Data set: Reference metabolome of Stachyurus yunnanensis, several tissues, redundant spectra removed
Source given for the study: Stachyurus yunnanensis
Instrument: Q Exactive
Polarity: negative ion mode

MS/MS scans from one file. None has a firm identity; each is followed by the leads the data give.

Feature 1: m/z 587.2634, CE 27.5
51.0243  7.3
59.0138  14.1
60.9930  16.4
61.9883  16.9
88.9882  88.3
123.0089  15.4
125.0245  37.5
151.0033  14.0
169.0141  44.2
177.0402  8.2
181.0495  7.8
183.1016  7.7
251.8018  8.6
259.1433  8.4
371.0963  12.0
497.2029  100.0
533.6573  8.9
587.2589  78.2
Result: By mass alone: 125.0245 C6H5O3-, 59.0138 C2H3O2-, 51.0243 C4H3-. No formula scored well. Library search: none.

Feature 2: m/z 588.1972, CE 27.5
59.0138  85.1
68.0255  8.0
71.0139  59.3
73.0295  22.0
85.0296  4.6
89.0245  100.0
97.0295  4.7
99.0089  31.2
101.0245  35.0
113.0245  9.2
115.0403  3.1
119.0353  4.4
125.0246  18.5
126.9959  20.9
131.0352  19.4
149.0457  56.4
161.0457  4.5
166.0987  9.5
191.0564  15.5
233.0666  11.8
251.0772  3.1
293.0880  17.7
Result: By mass alone: 166.0987 C8H12N3O-, 149.0457 C5H9O5-, 131.0352 C5H7O4-, 125.0246 C6H5O3-, 113.0245 C5H5O3-, 101.0245 C4H5O3-, 99.0089 C4H3O3-, 89.0245 C3H5O3-, 73.0295 C3H5O2-, 71.0139 C3H3O2-, 68.0255 C2H2N3-, 59.0138 C2H3O2-. Tentative formulas, best first: C24H35N3O12P-, score 0.18. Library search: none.

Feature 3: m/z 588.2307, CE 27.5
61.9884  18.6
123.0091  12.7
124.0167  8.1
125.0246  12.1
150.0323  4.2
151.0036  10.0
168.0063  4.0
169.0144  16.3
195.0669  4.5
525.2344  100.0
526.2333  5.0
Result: Tentative formulas, best first: C26H38NO14-, score 0.86. Under C26H38NO14-: fragment formulas: 195.0669 C10H11O4-, 169.0144 C7H5O5-, 125.0246 C6H5O3-. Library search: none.
